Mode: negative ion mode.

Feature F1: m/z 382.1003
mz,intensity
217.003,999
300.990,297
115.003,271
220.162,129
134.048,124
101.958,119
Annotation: Best ion formula, uncertain: C14H16N5O8-. RT = 2.5 min Collision energy 40.

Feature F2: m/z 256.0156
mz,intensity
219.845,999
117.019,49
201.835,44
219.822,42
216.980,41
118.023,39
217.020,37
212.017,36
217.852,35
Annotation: Reads as inorganic or metal-containing ion. Confidence 0.80. The spectrum may be mixed. RT = 2.5 min Collision energy 40.

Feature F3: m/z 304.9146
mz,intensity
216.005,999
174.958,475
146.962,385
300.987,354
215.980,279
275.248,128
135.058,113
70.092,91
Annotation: Reads as inorganic or metal-containing ion. This scan alone may not settle the call. Confidence 0.78. The spectrum may be mixed. RT = 2.5 min Collision energy 40.

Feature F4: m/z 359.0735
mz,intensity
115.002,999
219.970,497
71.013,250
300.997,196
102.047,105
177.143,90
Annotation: Unassigned. RT = 2.5 min Collision energy 40.

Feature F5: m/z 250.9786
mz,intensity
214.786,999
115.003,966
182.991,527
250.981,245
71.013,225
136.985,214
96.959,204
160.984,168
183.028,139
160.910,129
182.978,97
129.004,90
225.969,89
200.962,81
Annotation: Unknown. RT = 2.5 min Collision energy 40.

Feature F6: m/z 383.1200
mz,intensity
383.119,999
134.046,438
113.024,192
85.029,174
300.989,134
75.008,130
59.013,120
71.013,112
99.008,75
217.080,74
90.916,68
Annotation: Neutral losses: C12H20O10 to 59.013. Best ion formula, uncertain: C14H23O12-. This scan alone may not settle the call. Confidence 0.71. RT = 2.5 min Collision energy 40.
Candidates for C14H24O12 [M-H]-, with the chance of each: COCC1OC(OC2C(C(=O)O)OC(O)C(O)C2O)C(O)C(O)C1OC: 0.11; CC(=O)C1(O)OC(CO)C(OC2OC(CO)C(O)C(O)C2O)C(O)C1O: 0.06; COC(=O)C1OC(OC2C(O)C(CO)OC(OC)C2O)C(O)C(O)C1O: 0.03; not listed: 0.80

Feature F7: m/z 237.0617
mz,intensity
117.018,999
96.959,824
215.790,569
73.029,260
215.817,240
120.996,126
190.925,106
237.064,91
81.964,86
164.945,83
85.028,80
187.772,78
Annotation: The ion is C8H13O8-. This scan alone may not settle the call. Some main peaks are unassigned, so the spectrum may be mixed. The spectrum may be mixed. RT = 2.5 min Collision energy 40.

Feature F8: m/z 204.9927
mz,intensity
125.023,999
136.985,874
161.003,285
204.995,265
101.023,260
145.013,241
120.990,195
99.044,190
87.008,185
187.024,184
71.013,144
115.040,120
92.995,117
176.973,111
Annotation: Unknown. The spectrum may be mixed. RT = 2.5 min Collision energy 40.

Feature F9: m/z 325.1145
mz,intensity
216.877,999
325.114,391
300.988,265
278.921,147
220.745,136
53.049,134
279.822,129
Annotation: Best ion formula, uncertain: C12H21O10-. This scan alone may not settle the call. Some main peaks are unassigned, so the spectrum may be mixed. RT = 2.5 min Collision energy 40.

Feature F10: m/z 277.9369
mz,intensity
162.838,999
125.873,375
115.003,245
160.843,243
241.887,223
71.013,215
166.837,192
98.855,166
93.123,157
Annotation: Reads as inorganic or metal-containing ion. Confidence 0.65. The spectrum may be mixed. RT = 2.5 min Collision energy 40.

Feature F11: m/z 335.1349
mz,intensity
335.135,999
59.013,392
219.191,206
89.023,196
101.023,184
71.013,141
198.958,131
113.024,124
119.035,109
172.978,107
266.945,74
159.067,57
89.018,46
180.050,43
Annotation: Unknown. RT = 2.5 min Collision energy 40.

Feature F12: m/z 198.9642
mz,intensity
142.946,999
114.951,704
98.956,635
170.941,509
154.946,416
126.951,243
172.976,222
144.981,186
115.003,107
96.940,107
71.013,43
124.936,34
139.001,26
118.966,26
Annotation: Reads as inorganic or metal-containing ion. Confidence 0.80. The spectrum may be mixed. RT = 2.5 min Collision energy 40.

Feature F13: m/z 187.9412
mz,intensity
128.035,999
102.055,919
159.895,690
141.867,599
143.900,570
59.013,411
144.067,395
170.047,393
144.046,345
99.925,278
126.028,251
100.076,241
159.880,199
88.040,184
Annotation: Reads as inorganic or metal-containing ion. This scan alone may not settle the call. Confidence 0.78. The spectrum may be mixed. RT = 2.5 min Collision energy 40.

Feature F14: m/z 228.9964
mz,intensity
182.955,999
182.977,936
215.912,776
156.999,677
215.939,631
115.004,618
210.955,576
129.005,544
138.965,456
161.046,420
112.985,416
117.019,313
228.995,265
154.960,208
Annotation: Neutral losses: C2H6O to 182.955. The spectrum may be mixed. RT = 2.5 min Collision energy 40.

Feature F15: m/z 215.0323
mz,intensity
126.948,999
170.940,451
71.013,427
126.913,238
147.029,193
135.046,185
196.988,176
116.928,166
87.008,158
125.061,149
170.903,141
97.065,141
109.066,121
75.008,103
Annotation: Unassigned. The spectrum may be mixed. RT = 2.6 min Collision energy 40.

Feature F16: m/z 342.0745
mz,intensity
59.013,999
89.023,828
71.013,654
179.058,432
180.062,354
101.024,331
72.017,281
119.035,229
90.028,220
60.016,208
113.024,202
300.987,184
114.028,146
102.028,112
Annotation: No annotation. The spectrum may be mixed. RT = 2.6 min Collision energy 40.

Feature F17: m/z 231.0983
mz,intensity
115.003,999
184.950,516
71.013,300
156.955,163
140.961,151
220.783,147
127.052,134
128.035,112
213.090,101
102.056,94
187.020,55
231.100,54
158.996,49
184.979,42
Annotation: Not annotated. The spectrum may be mixed. RT = 2.6 min Collision energy 40.

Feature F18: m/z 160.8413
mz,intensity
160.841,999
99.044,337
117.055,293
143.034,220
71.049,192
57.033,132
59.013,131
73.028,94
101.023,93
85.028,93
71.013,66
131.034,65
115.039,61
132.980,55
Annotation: No annotation. The spectrum may be mixed. RT = 2.6 min Collision energy 40.

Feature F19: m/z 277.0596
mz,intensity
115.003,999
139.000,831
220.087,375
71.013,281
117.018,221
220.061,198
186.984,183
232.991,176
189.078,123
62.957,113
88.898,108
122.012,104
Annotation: No annotation. The spectrum may be mixed. RT = 2.6 min Collision energy 40.

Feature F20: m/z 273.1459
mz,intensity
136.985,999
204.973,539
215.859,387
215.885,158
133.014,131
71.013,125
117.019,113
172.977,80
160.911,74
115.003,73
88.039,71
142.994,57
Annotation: Not annotated. The spectrum may be mixed. RT = 2.6 min Collision energy 40.

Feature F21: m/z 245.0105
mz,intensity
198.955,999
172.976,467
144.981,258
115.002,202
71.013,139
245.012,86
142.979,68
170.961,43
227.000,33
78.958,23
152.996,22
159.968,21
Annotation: Reads as inorganic or metal-containing ion. Confidence 0.80. The spectrum may be mixed. RT = 2.6 min Collision energy 40.

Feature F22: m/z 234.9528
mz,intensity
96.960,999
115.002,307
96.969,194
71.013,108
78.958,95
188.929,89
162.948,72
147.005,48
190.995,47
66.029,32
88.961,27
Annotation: Reads as inorganic or metal-containing ion. Confidence 0.80. The spectrum may be mixed. RT = 2.6 min Collision energy 40.

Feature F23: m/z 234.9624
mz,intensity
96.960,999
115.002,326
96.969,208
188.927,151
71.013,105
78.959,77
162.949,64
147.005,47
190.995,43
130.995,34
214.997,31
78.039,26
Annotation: Not annotated. The spectrum may be mixed. RT = 2.6 min Collision energy 40.

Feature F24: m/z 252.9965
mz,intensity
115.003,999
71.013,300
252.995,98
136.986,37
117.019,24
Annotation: Best ion formula, uncertain: C10H5O8-. RT = 2.6 min Collision energy 40.

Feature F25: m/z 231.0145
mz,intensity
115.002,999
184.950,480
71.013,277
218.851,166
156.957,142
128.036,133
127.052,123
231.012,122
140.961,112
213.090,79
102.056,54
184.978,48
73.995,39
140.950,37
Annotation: Best ion formula, uncertain: C8H7O8-. Confidence 0.56. RT = 2.6 min Collision energy 40.

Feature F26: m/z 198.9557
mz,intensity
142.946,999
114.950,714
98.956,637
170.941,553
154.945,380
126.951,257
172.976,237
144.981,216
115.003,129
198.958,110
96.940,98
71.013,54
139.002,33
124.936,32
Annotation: Reads as inorganic or metal-containing ion. Confidence 0.80. The spectrum may be mixed. RT = 2.6 min Collision energy 40.

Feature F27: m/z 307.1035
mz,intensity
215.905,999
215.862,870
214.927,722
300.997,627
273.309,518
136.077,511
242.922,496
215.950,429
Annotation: Best ion formula, uncertain: C12H19O9-. This ion alone may not settle the call. Some main peaks are unassigned, so the spectrum may be mixed. RT = 2.6 min Collision energy 40.

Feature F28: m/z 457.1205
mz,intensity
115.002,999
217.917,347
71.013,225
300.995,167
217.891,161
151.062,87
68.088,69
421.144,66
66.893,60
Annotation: Best ion formula, uncertain: C16H25O15-. Confidence 0.66. RT = 2.6 min Collision energy 40.
Candidates for C16H26O15 [M-H]-, with the chance of each: O=C(O)CC(O)C(=O)OCC1OC(O)C(O)C(O)C1OC1OC(CO)C(O)C(O)C1O: 0.11; O=CC(OC1OC(CO)C(O)C(O)C1O)(OC1OC(CO)C(O)C(O)C1O)C(=O)CO: 0.06; not listed: 0.83

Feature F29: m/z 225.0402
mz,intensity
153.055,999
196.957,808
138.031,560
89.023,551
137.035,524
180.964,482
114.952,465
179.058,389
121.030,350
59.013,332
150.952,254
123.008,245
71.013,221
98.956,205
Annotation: The ion is C10H9O6-. This scan alone may not settle the call. The spectrum may be mixed. RT = 2.6 min Collision energy 40.

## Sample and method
Sample origin: Triticum aestivum
Acquired on: Thermo Q Exactive HF-X Orbitrap
Material: grain
Extract: 80% methanol
Method: negative polarity, C18
Strain: Zhoumai 22
Run details: cultivar: ZM22; sample source: wheat grains
Study: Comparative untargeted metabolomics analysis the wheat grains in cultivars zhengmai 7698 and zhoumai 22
